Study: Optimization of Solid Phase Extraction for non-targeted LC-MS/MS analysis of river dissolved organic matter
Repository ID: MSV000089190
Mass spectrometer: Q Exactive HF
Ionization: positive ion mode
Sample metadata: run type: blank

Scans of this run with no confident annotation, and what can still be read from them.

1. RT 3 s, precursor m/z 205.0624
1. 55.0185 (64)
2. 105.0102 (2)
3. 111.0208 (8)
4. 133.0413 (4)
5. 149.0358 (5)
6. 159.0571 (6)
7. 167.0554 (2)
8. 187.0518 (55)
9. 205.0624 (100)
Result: Losses from the precursor: H2O to 187.0518. Small ions: 55.0185 C3H3O+. Candidate ion formulas, none certain: C8H14O4P+, score 0.50; C13H10NaO+, score 0.18.

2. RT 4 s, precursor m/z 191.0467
1. 55.0186 (73) "C3H3O+"
2. 71.0498 (3) "C4H7O+"
3. 97.0053 (4) "CH6O3P+"
4. 107.0262 (2)
5. 119.0258 (4)
6. 121.0051 (2)
7. 135.0209 (5) "C4H8O3P+"
8. 145.0412 (5)
9. 149.0348 (2)
10. 167.0556 (3)
11. 173.0363 (67) "C7H10O3P+"
12. 191.0468 (100) "C7H12O4P+ (precursor)"
Result: Best ion formula, uncertain: C7H12O4P+. Estimated probability 0.61.

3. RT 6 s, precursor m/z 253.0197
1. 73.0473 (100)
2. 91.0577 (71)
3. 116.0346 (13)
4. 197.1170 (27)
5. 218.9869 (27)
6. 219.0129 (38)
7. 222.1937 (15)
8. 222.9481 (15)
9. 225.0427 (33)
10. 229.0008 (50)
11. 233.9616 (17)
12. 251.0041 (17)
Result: Reads as iron adduct ion (FeC7H17O4S+). Estimated probability 0.92.

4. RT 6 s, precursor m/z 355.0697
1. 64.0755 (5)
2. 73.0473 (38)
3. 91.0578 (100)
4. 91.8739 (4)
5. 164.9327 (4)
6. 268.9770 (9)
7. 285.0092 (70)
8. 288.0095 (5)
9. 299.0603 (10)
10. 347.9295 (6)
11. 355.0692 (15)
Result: Reads as siloxane background ion. Estimated probability 0.95.

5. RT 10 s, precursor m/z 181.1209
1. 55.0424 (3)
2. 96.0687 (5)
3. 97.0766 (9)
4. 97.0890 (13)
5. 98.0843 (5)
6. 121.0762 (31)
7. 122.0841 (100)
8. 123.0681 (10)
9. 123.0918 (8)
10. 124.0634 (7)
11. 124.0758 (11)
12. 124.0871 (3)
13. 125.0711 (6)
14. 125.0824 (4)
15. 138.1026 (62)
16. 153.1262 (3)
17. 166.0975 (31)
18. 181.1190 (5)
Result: Small ions: 166.0975 C8H12N3O+, 138.1026 C7H12N3+, 125.0711 C6H9N2O+, 124.0758 C7H10NO+, 123.0918 C7H11N2+, 121.0762 C7H9N2+.

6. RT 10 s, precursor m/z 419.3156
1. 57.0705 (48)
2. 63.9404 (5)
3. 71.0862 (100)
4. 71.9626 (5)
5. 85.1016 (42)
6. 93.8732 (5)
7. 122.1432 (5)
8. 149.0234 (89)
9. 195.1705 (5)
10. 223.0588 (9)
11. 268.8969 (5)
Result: Candidate ion formulas, none certain: C26H43O4+, score 0.86. Top candidate: [M+H]+ of C26H42O4. Assuming C26H43O4+: fragments: 149.0234 C8H5O3+, 85.1016 C6H13+, 71.0862 C5H11+, 57.0705 C4H9+.

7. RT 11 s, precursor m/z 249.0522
1. 55.0185 (50) "C3H3O+"
2. 64.9793 (3)
3. 67.0547 (2) "C5H7+"
4. 102.9946 (20)
5. 115.0311 (3)
6. 121.0050 (2)
7. 131.0257 (23)
8. 159.0205 (41) "C6H8O3P+"
9. 175.0156 (4) "C6H8O4P+"
10. 177.0310 (26) "C6H10O4P+"
11. 185.0361 (2) "C8H10O3P+"
12. 203.0465 (1)
13. 213.0310 (47) "C9H10O4P+"
14. 226.0443 (3)
15. 231.0415 (33) "C9H12O5P+"
16. 249.0521 (100) "C9H14O6P+ (precursor)"
Result: Best ion formula, uncertain: C9H14O6P+. Estimated probability 0.79.
Chance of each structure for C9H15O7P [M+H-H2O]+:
  3-[bis(2-carboxyethyl)phosphoryl]propanoic acid, O=C(O)CCP(=O)(CCC(=O)O)CCC(=O)O (0.30)
  not listed (0.70)

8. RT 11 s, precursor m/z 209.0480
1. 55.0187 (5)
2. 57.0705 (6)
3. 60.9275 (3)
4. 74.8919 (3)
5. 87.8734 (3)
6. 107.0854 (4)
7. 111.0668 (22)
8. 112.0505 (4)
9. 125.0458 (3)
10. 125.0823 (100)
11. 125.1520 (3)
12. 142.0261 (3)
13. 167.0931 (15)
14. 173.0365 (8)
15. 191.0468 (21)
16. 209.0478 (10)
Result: Reads as inorganic or metal-containing ion. A better scan would help confirm this. Estimated probability 0.78.

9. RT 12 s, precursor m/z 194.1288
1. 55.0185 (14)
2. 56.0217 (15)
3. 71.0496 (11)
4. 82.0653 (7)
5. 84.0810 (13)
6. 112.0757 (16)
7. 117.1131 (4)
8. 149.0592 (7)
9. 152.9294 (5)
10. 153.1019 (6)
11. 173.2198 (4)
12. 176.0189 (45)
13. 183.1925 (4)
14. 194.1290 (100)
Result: Best ion formula, uncertain: C10H16N3O+. The call may need more than this one scan.

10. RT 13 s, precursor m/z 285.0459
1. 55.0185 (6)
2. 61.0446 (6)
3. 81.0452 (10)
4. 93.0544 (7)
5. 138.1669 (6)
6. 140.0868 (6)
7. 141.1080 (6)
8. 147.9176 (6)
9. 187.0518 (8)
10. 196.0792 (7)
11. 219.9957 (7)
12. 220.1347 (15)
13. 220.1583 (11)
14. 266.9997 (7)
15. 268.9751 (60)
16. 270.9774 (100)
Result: Reads as inorganic or metal-containing ion. A better scan would help confirm this. Estimated probability 0.78.

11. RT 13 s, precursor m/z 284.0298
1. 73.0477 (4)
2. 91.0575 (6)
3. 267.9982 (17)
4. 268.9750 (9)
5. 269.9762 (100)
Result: Reads as inorganic or metal-containing ion. Estimated probability 0.80.

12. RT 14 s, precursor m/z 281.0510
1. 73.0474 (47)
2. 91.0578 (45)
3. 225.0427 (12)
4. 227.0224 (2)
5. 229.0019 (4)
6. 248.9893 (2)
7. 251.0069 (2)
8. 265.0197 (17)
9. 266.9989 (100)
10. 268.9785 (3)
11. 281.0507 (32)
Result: Reads as siloxane background ion. Estimated probability 0.95.

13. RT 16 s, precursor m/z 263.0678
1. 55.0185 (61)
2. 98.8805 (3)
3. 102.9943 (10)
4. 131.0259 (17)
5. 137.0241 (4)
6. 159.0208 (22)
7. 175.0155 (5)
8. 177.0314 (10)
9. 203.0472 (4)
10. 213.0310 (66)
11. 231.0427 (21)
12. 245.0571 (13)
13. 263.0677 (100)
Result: Losses from the precursor: H2O to 245.0571, CH4O to 231.0427, C5H8O4 to 131.0259. Small ions: 55.0185 C3H3O+. Candidate ion formulas, none certain: C15H12NaO3+, score 0.10.

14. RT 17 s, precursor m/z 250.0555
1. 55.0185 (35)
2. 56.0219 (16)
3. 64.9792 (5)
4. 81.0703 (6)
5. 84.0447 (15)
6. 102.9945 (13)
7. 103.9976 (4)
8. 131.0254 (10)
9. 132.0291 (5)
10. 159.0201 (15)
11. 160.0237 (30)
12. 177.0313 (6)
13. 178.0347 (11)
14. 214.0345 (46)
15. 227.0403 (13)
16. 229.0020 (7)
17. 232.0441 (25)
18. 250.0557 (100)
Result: Best ion formula, uncertain: C9H14O6P+. What was isolated is the M+1 isotope of that ion.

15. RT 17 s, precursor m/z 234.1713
1. 55.0184 (11)
2. 57.0706 (32) "C4H9+"
3. 73.0291 (8)
4. 95.0604 (13) "C5H7N2+"
5. 98.9845 (9)
6. 109.0053 (55)
7. 120.0554 (9) "C6H6N3+"
8. 137.0824 (67) "C6H9N4+"
9. 149.0352 (12)
10. 160.0650 (7)
11. 161.0823 (100) "C8H9N4+"
12. 178.1079 (25)
13. 193.0518 (11)
14. 211.0265 (15)
15. 219.1367 (8)
16. 223.0587 (7)
17. 227.0213 (33)
18. 234.1713 (20) "C12H20N5+ (precursor)"
Result: Composition C12H20N5+; not identified further. A better scan would help confirm this. Estimated probability 0.93.

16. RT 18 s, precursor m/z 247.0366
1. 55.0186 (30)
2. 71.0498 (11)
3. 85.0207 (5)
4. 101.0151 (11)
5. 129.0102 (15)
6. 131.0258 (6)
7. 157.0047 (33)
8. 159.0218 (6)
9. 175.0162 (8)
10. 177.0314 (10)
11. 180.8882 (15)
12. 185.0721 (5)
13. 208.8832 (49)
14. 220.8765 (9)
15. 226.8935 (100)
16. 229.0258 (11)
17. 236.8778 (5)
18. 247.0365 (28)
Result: Losses from the precursor: H2O to 229.0258. Small ions: 71.0498 C4H7O+, 55.0186 C3H3O+.

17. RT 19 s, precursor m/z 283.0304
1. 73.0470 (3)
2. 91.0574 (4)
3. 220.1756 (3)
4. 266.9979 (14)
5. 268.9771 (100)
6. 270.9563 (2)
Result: Reads as inorganic or metal-containing ion. Estimated probability 0.80.

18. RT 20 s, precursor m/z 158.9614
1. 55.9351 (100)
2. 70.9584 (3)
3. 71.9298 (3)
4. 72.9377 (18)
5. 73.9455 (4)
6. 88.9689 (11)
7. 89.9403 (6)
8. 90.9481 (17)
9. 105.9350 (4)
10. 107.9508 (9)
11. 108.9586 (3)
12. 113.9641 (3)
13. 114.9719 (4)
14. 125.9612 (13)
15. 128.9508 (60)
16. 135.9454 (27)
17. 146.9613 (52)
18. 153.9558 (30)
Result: Reads as inorganic or metal-containing ion. Estimated probability 0.80.

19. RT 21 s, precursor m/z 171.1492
1. 55.0549 (15) "C4H7+"
2. 69.0705 (4) "C5H9+"
3. 72.0450 (90) "C3H6NO+"
4. 83.0861 (29) "C6H11+"
5. 89.0714 (100) "C3H9N2O+"
6. 93.0706 (2)
7. 95.0858 (3)
8. 148.9778 (3)
9. 171.1492 (93) "C9H19N2O+ (precursor)"
Result: C9H19N2O+; most likely C9H18N2O as [M+H]+. No structure assigned. Estimated probability 0.90.
Chance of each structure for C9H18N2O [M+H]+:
  3-Cyclohexyl-1,1-dimethylurea, CN(C)C(=O)NC1CCCCC1 (0.24)
  not listed (0.76)

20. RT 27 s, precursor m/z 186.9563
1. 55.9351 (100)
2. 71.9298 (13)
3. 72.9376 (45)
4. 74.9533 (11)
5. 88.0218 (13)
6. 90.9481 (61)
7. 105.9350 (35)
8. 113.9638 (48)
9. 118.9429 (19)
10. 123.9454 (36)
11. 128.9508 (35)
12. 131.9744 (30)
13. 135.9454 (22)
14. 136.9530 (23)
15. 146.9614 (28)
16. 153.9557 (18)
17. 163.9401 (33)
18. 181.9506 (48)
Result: Reads as inorganic or metal-containing ion. Estimated probability 0.80.

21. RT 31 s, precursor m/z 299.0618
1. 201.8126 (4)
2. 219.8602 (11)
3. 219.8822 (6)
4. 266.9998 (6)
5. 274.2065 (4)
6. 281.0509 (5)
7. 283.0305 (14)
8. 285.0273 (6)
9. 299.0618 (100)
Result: Reads as inorganic or metal-containing ion. A better scan would help confirm this. Estimated probability 0.78.

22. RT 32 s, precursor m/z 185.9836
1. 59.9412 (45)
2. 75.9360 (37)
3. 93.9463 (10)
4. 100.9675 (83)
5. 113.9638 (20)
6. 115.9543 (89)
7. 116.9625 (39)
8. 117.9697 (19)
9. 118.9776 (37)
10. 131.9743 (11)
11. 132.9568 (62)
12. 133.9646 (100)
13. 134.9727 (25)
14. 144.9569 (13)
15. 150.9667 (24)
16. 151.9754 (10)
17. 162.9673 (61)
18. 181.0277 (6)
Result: Reads as inorganic or metal-containing ion. Estimated probability 0.80.

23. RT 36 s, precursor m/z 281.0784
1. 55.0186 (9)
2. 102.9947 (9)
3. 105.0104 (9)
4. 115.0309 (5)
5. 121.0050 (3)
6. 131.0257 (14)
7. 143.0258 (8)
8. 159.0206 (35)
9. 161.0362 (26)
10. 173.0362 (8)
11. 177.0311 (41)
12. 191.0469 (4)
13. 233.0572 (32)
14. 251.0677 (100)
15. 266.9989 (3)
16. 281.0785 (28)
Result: Reads as calcium adduct ion (CaC8H19NO7+). Estimated probability 0.56.

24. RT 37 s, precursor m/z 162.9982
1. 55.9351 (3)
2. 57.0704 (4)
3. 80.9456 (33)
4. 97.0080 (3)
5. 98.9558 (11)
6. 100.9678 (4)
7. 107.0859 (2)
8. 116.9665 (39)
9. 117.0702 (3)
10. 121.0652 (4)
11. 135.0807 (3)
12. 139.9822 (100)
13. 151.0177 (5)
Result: Reads as inorganic or metal-containing ion. Estimated probability 0.80.

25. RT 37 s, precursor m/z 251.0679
1. 55.0185 (31) "C3H3O+"
2. 64.9793 (7)
3. 67.0548 (4) "C5H7+"
4. 79.0548 (5) "C6H7+"
5. 102.9946 (32)
6. 105.0103 (25)
7. 115.0309 (13)
8. 121.0050 (10) "C3H6O3P+"
9. 131.0256 (39)
10. 143.0256 (16)
11. 149.0361 (4) "C5H10O3P+"
12. 159.0205 (71) "C6H8O3P+"
13. 161.0360 (46) "C6H10O3P+"
14. 173.0361 (17) "C7H10O3P+"
15. 177.0309 (75) "C6H10O4P+"
16. 191.0466 (7) "C7H12O4P+"
17. 233.0570 (41) "C9H14O5P+"
18. 251.0675 (100) "C9H16O6P+ (precursor)"
Result: [M+H]+ of C9H15O6P; best candidate, uncertain: TCEP, O=C(O)CCP(CCC(=O)O)CCC(=O)O. Class: Carboxylic acids and derivatives. Estimated probability 0.60.
Chance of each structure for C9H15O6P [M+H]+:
  TCEP, O=C(O)CCP(CCC(=O)O)CCC(=O)O (0.60)
  C=C(CP(CCC(=O)O)CCC(=O)O)OO (0.05)
  not listed (0.35)
